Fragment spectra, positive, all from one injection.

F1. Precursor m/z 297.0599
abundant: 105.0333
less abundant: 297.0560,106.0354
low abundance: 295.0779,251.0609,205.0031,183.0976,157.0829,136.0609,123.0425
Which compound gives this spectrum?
Ion C13H13O8+, likely [M+H]+ of C13H12O8; structure open. This scan alone may not settle the call. Confidence 0.72. Observed at 72 s.
Possible structures for C13H12O8 [M+H]+ (probability): 2-(2-benzoyloxy-2-oxoethyl)-2-hydroxybutanedioic acid, O=C(O)CC(O)(CC(=O)OC(=O)c1ccccc1)C(=O)O, p=0.08; 2-benzoyloxypropane-1,2,3-tricarboxylic acid, O=C(O)CC(CC(=O)O)(OC(=O)c1ccccc1)C(=O)O, p=0.05; none of these, p=0.87
Fragment ions: 105.0333: C7H5O+; 123.0425: C7H7O2+; 297.0560: C13H13O8+ precursor

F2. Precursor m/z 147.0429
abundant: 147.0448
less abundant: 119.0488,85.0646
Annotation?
Composition C9H7O2+; not identified further. This scan alone may not settle the call. Confidence 0.96. Observed at 73 s.
Fragment ions: 119.0488: C8H7O+ loss of CO; 147.0448: C9H7O2+ precursor

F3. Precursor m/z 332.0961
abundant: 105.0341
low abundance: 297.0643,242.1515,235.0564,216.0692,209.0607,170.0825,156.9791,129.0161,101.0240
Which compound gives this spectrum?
Ion C13H18NO9+, likely [M+NH4]+ of C13H14O9; structure open. This scan alone may not settle the call. Confidence 0.93. Observed at 74 s.
Possible structures for C13H14O9 [M+NH4]+ (probability): 2-benzoyloxy-3,4,5-trihydroxyhexanedioic acid, O=C(OC(C(=O)O)C(O)C(O)C(O)C(=O)O)c1ccccc1, p=0.45; O=C(OC(C(O)C(=O)O)C(O)C(O)C(=O)O)c1ccccc1 (in silico), p=0.04; none of these, p=0.51
Fragment ions: 101.0240: C4H5O3+; 105.0341: C7H5O+; 216.0692: C5H14NO8+

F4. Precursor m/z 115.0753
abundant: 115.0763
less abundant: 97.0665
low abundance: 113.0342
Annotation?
Composition C6H11O2+; not identified further. This scan alone may not settle the call. Observed at 76 s.

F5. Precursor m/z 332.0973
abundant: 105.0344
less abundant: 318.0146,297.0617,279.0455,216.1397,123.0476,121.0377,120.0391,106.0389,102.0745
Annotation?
Composition C13H18NO9+; not identified further. This scan alone may not settle the call. Some main peaks are unassigned, so the spectrum may be mixed. Observed at 81 s.

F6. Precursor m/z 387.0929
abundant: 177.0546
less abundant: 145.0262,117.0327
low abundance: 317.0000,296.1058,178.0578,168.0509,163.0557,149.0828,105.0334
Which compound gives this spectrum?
Ion C16H19O11+, likely [M+H]+ of C16H18O11; structure open. This scan alone may not settle the call. Confidence 0.92. Observed at 81 s.
Possible structures for C16H18O11 [M+H]+ (probability): O-Feruloylgalactaric acid, COc1cc(C=CC(=O)OC(C(=O)O)C(O)C(O)C(O)C(=O)O)ccc1O, p=0.26; none of these, p=0.74
Fragment ions: 105.0334: C7H5O+; 117.0327: C8H5O+; 177.0546: C10H9O3+

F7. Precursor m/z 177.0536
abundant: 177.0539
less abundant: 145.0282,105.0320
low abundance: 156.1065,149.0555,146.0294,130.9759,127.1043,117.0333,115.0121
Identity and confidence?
Ion C10H9O3+, likely [M+H]+ of C10H8O3; structure open. Confidence 0.83. Observed at 81 s.
Fragment ions: 105.0320: C7H5O+ loss of C3H4O2; 117.0333: C8H5O+ loss of C2H4O2; 145.0282: C9H5O2+ loss of CH4O; 177.0539: C10H9O3+ precursor

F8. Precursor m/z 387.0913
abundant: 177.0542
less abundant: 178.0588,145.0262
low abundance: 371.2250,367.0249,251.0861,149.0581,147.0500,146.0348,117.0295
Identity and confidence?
Ion C16H19O11+, likely [M+H]+ of C16H18O11; structure open. This scan alone may not settle the call. Confidence 0.92. Observed at 86 s.
Possible structures for C16H18O11 [M+H]+ (probability): O-Feruloylgalactaric acid, COc1cc(C=CC(=O)OC(C(=O)O)C(O)C(O)C(O)C(=O)O)ccc1O, p=0.26; none of these, p=0.74
Fragment ions: 149.0581: C9H9O2+; 177.0542: C10H9O3+

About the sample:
Sample origin: Citrus sinensis
MS platform: maXis 4G
Sample metadata: extract: ethanol (100%); material: leaf
Data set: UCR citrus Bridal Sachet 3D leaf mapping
Tags: citrus, orange, HLB, greening, leaf
